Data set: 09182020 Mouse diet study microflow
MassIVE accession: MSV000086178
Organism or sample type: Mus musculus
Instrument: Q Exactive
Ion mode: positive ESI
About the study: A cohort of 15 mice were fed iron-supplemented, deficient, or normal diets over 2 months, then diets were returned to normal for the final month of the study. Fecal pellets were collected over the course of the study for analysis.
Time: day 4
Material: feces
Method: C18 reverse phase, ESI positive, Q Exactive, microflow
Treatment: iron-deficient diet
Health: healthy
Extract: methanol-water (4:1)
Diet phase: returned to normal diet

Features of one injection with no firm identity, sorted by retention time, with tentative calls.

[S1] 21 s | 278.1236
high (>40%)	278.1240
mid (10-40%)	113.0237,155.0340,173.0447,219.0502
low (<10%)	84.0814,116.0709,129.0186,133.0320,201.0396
Tentatively C[N+](C)(C)CCOC(=O)CC(O)(CC(=O)O)C(=O)O (C11H20NO7, [M]+).
Candidates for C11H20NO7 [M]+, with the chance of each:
- C[N+](C)(C)CCOC(=O)CC(O)(CC(=O)O)C(=O)O 56%
- C[N+](C)(C)CCOC(=O)C(O)(CC(=O)O)CC(=O)O 12%
- C[N+](C)(C)CCOC(=O)CC(C(=O)O)C(O)C(=O)O 6%
- other 26%
Annotated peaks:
- 278.1240 = C11H20NO7+ precursor
- 219.0502 = C8H11O7+
- 201.0396 = C8H9O6+
- 173.0447 = C7H9O5+
- 129.0186 = C5H5O4+
- 116.0709 = C5H10NO2+
- 113.0237 = C5H5O3+
- 84.0814 = C5H10N+

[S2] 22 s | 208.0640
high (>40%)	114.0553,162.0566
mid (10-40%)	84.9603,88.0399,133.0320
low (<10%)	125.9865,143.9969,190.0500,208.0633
Probably not a sample metabolite as such: calcium adduct ion, CaC7H12N4O+.

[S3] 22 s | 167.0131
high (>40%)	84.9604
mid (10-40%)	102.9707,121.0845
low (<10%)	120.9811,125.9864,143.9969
Reads as inorganic or metal-containing ion.

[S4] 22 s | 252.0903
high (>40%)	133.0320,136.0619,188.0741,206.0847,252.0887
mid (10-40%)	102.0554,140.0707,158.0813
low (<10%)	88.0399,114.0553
Precursor loses CH2O2 to 206.0847, CH2O2 + H2O to 188.0741. By mass alone: 158.0813 C7H12NO3+, 136.0619 C5H6N5+, 114.0553 C5H8NO2+, 102.0554 C4H8NO2+, 88.0399 C3H6NO2+. Commonly read as 136.0619 (protonated adenine), though other structures fit.

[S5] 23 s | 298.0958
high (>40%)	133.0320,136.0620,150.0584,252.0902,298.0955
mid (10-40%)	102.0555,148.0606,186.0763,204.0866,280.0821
Tentative composition C10H20NO7S+.
Candidates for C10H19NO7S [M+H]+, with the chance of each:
- CSCCC(NC(=O)C(O)C(O)C(O)CO)C(=O)O (in silico) 17%
- other 83%
Annotated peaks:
- 298.0955 = C10H20NO7S+ precursor
- 252.0902 = C9H18NO5S+
- 204.0866 = C8H14NO5+
- 186.0763 = C8H12NO4+
- 150.0584 = C5H12NO2S+
- 148.0606 = C5H10NO4+
- 133.0320 = C5H9O2S+
- 102.0555 = C4H8NO2+

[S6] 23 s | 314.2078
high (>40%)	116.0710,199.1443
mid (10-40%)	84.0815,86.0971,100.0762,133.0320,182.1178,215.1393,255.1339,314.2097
Likely formula C15H27N3O4 ([M+H]+, ion C15H28N3O4+). Class: Carboxylic acids and derivatives. A better scan would help confirm this.
Annotated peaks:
- 314.2097 = C15H28N3O4+ precursor
- 255.1339 = C12H19N2O4+
- 215.1393 = C10H19N2O3+
- 199.1443 = C10H19N2O2+
- 182.1178 = C10H16NO2+
- 116.0710 = C5H10NO2+
- 100.0762 = C5H10NO+
- 86.0971 = C5H12N+
- 84.0815 = C5H10N+

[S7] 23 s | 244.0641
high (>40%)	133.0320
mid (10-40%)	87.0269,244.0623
Formula candidates: C10H14NO4S+ 0.76. The first would be C10H13NO4S as [M+H]+. Assuming C10H14NO4S+: peaks explained: 133.0320 C5H9O2S+, 87.0269 C4H7S+.

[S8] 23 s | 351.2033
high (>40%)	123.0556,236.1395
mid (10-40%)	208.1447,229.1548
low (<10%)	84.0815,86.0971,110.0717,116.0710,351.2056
Likely formula C17H26N4O4 ([M+H]+, ion C17H27N4O4+). Class: Carboxylic acids and derivatives.
Annotated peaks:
- 351.2056 = C17H27N4O4+ precursor
- 236.1395 = C12H18N3O2+
- 229.1548 = C11H21N2O3+
- 208.1447 = C11H18N3O+
- 123.0556 = C6H7N2O+
- 116.0710 = C5H10NO2+
- 110.0717 = C5H8N3+
- 86.0971 = C5H12N+

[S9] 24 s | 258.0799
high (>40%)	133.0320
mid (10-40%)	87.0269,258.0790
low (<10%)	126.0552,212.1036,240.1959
By mass alone: 126.0552 C6H8NO2+. Formula candidates: C11H16NO4S+ 0.44.

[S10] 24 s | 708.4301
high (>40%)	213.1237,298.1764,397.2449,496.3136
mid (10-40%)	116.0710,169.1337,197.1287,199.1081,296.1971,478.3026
[M+H]+ of C34H57N7O9; probably CC(C)C(NC(=O)C(NC(=O)C1CCCN1C(=O)C(N)C(C)O)C(C)C)C(=O)NC(C(=O)N1CCCC1C(=O)N1CCCC1C(=O)O)C(C)C or a near isomer. Class: Polypeptides.
Candidates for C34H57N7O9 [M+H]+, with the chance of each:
- CC(C)C(NC(=O)C(NC(=O)C1CCCN1C(=O)C(N)C(C)O)C(C)C)C(=O)NC(C(=O)N1CCCC1C(=O)N1CCCC1C(=O)O)C(C)C 78%
- other 22%
Annotated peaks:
- 496.3136 = C24H42N5O6+
- 298.1764 = C14H24N3O4+
- 296.1971 = C15H26N3O3+
- 213.1237 = C10H17N2O3+
- 199.1081 = C9H15N2O3+
- 197.1287 = C10H17N2O2+
- 169.1337 = C9H17N2O+
- 116.0710 = C5H10NO2+

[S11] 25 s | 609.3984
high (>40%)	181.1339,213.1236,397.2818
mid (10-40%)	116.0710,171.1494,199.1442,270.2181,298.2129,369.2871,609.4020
By mass alone: 171.1494 C9H19N2O+, 116.0710 C5H10NO2+.

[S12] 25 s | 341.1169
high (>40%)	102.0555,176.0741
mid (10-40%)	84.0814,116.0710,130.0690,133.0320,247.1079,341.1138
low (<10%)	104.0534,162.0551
Tentative composition C15H21N2O5S+.
Annotated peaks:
- 341.1138 = C15H21N2O5S+ precursor
- 247.1079 = C13H15N2O3+
- 176.0741 = C7H14NO2S+
- 162.0551 = C9H8NO2+
- 133.0320 = C5H9O2S+
- 130.0690 = C6H12NS+
- 116.0710 = C5H10NO2+
- 104.0534 = C4H10NS+
- 102.0555 = C4H8NO2+
- 84.0814 = C5H10N+

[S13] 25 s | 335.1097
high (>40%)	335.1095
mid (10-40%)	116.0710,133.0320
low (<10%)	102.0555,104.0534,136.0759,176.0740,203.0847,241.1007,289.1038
Formula candidates: C13H23N2O4S2+ 0.67. The first would be C13H22N2O4S2 as [M+H]+. Assuming C13H23N2O4S2+: assigned ions: 289.1038 C12H21N2O2S2+, 241.1007 C11H17N2O2S+, 203.0847 C8H15N2O2S+, 176.0740 C7H14NO2S+, 136.0759 C8H10NO+, 133.0320 C5H9O2S+, 116.0710 C5H10NO2+, 104.0534 C4H10NS+, 102.0555 C4H8NO2+.

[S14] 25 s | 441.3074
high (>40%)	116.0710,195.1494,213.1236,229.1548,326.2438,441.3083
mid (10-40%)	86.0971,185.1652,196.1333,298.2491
Likely formula C22H40N4O5 ([M+H]+, ion C22H41N4O5+).
Annotated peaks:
- 441.3083 = C22H41N4O5+ precursor
- 326.2438 = C17H32N3O3+
- 298.2491 = C16H32N3O2+
- 229.1548 = C11H21N2O3+
- 213.1236 = C10H17N2O3+
- 196.1333 = C11H18NO2+
- 195.1494 = C11H19N2O+
- 185.1652 = C10H21N2O+
- 116.0710 = C5H10NO2+
- 86.0971 = C5H12N+

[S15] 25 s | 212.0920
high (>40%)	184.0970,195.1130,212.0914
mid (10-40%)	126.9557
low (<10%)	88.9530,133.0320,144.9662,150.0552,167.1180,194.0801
Precursor loses CO to 184.0970.

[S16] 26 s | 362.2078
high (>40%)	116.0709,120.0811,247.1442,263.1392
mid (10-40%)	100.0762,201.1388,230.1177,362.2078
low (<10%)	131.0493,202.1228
Tentatively Val-Phe-Pro, CC(C)C(N)C(=O)NC(Cc1ccccc1)C(=O)N1CCCC1C(=O)O or a related isomer (C19H27N3O4, [M+H]+). Class: Carboxylic acids and derivatives.
Annotated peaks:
- 362.2078 = C19H28N3O4+ precursor
- 263.1392 = C14H19N2O3+
- 247.1442 = C14H19N2O2+
- 230.1177 = C14H16NO2+
- 202.1228 = C13H16NO+
- 201.1388 = C13H17N2+
- 131.0493 = C9H7O+
- 120.0811 = C8H10N+
- 116.0709 = C5H10NO2+
- 100.0762 = C5H10NO+

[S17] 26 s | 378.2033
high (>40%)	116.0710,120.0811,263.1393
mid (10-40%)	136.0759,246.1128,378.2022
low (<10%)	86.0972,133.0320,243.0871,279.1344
Tentative composition C19H28N3O5+. Class: Carboxylic acids and derivatives.
Annotated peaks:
- 378.2022 = C19H28N3O5+ precursor
- 279.1344 = C14H19N2O4+
- 263.1393 = C14H19N2O3+
- 246.1128 = C14H16NO3+
- 136.0759 = C8H10NO+
- 120.0811 = C8H10N+
- 116.0710 = C5H10NO2+
- 86.0972 = C5H12N+

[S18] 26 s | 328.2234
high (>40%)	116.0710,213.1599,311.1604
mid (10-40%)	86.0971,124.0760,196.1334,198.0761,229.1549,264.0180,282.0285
Likely formula C16H29N3O4 ([M+H]+, ion C16H30N3O4+).
Candidates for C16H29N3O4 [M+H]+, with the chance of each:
- Leu-Val-Pro, CC(C)CC(N)C(=O)NC(C(=O)N1CCCC1C(=O)O)C(C)C 8%
- Val-Leu-Pro, CC(C)CC(NC(=O)C(N)C(C)C)C(=O)N1CCCC1C(=O)O 6%
- Ile-Val-Pro, CCC(C)C(N)C(=O)NC(C(=O)N1CCCC1C(=O)O)C(C)C 6%
- Val-Ile-Pro, CCC(C)C(NC(=O)C(N)C(C)C)C(=O)N1CCCC1C(=O)O 3%
- other 77%
Annotated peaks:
- 229.1549 = C11H21N2O3+
- 213.1599 = C11H21N2O2+
- 198.0761 = C9H12NO4+
- 196.1334 = C11H18NO2+
- 124.0760 = C7H10NO+
- 116.0710 = C5H10NO2+
- 86.0971 = C5H12N+

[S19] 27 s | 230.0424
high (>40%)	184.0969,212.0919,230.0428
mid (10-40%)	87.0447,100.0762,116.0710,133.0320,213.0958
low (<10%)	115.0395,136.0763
Ion formula C10H9NNaO4+; adduct and structure open. Another ion of the same compound would help confirm this. Some main peaks are unassigned, so the spectrum may be mixed.

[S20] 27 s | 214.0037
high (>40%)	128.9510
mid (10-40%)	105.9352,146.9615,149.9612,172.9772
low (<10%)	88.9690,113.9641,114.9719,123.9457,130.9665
Reads as inorganic or metal-containing ion.

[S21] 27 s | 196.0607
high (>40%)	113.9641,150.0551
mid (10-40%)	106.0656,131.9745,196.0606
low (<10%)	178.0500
Tentatively 4-(carboxymethylamino)benzoic acid, O=C(O)CNc1ccc(C(=O)O)cc1 (C9H9NO4, [M+H]+).
Candidates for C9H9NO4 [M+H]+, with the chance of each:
- 4-(carboxymethylamino)benzoic acid, O=C(O)CNc1ccc(C(=O)O)cc1 54%
- O=C(O)CNc1ccccc1C(=O)O 6%
- other 40%
Annotated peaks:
- 196.0606 = C9H10NO4+ precursor
- 178.0500 = C9H8NO3+
- 150.0551 = C8H8NO2+
- 106.0656 = C7H8N+

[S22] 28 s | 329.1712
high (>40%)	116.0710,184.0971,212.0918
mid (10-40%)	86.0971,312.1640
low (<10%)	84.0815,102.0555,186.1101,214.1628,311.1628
Tentative composition C15H25N2O6+. Class: Carboxylic acids and derivatives.
Annotated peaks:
- 212.0918 = C10H14NO4+
- 184.0971 = C9H14NO3+
- 116.0710 = C5H10NO2+
- 102.0555 = C4H8NO2+
- 86.0971 = C5H12N+
- 84.0815 = C5H10N+

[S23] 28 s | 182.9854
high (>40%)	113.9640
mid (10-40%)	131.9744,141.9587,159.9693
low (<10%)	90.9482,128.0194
Reads as inorganic or metal-containing ion.

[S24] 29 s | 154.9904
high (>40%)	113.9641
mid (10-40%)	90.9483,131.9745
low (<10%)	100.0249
Reads as inorganic or metal-containing ion.

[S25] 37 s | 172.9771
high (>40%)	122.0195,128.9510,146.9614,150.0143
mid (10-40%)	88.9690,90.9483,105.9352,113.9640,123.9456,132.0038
Reads as inorganic or metal-containing ion.

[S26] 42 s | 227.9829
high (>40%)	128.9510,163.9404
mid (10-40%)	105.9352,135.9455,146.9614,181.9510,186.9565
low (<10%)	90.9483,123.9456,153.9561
Reads as inorganic or metal-containing ion.

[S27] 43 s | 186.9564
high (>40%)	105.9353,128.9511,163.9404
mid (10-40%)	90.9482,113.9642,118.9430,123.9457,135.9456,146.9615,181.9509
Reads as inorganic or metal-containing ion.

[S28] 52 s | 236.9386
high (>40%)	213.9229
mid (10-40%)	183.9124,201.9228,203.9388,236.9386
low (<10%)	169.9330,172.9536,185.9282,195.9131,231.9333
Reads as inorganic or metal-containing ion.

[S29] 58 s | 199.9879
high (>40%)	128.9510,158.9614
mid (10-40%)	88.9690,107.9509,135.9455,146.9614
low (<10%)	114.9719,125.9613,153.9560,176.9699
Reads as inorganic or metal-containing ion.

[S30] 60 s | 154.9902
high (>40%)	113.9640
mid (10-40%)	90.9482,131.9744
Reads as inorganic or metal-containing ion.
